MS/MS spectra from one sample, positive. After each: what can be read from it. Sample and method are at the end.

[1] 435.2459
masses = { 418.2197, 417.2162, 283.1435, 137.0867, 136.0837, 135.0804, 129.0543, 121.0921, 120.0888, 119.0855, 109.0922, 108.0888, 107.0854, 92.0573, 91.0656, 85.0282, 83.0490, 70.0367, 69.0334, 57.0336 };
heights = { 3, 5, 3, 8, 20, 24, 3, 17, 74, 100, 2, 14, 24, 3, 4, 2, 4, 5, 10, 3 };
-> By mass alone: 135.0804 C9H11O+, 119.0855 C9H11+, 107.0854 C8H11+, 69.0334 C4H5O+. Formula: undetermined. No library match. Eluted at 6.7 min.

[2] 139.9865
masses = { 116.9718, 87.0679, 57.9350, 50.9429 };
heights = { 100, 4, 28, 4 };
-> Likely inorganic or metal-containing ion. Estimated probability 0.65. Eluted at 6.7 min.

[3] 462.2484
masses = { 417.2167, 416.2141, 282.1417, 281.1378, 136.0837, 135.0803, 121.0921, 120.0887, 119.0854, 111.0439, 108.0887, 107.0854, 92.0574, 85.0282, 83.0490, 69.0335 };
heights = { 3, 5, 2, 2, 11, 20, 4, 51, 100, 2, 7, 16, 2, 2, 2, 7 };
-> By mass alone: 135.0803 C9H11O+, 119.0854 C9H11+, 107.0854 C8H11+, 69.0335 C4H5O+. Formula: undetermined. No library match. Eluted at 6.7 min.

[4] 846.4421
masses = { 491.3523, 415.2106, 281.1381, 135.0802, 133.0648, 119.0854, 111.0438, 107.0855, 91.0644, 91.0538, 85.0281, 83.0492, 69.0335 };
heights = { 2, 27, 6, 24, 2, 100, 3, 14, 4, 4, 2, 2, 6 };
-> Tentatively Eplerenone, COC(=O)C1CC2=CC(=O)CCC2(C)C23OC2CC2(C)C(CCC24CCC(=O)O4)C13 or a related isomer (C24H30O6, [2M+NH4]+). Another ion of the same compound would help confirm this. Estimated probability 0.51. Eluted at 6.7 min.
Assigned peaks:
  69.0335 C4H5O+
  91.0538 C7H7+
  107.0855 C8H11+
  119.0854 C9H11+
  135.0802 C9H11O+
  281.1381 C15H21O5+
  415.2106 C24H31O6+

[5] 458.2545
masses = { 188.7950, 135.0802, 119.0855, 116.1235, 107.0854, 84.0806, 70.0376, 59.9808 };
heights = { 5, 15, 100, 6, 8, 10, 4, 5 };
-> By mass alone: 135.0802 C9H11O+, 119.0855 C9H11+, 107.0854 C8H11+, 84.0806 C5H10N+. Candidate ion formulas, none certain: C26H36NO6+, score 0.18. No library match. Eluted at 6.7 min.

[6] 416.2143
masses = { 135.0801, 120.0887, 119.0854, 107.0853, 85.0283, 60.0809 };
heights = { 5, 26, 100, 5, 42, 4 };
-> Best ion formula, uncertain: C24H31O6+. The selected precursor is its M+1 isotope peak. Estimated probability 0.85. Eluted at 6.8 min.

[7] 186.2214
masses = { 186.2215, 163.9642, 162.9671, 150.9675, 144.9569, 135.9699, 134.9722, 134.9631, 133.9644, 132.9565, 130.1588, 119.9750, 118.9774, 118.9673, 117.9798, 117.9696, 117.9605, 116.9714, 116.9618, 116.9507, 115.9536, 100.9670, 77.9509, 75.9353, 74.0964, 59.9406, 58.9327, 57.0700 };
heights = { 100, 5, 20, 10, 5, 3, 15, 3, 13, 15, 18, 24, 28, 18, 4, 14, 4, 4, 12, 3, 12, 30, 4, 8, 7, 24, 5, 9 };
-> Composition C12H28N+; not identified further. Much of the strong signal is not assigned to this ion. Eluted at 6.8 min.

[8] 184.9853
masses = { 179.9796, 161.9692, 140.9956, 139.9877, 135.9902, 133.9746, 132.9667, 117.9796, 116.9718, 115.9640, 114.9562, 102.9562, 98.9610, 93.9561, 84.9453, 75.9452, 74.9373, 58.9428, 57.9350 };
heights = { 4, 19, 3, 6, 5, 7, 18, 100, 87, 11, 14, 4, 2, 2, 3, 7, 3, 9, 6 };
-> Likely inorganic or metal-containing ion. Estimated probability 0.80. Eluted at 6.8 min.

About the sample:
Source: Mus musculus
MS platform: Q Exactive
Study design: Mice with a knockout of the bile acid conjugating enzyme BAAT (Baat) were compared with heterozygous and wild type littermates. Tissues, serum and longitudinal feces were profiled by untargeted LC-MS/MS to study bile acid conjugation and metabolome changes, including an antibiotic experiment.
Extract: 70% methanol
Material: jejunum
Genotype: Baat knockout
Project: BAAT knockout mouse metabolome
Repository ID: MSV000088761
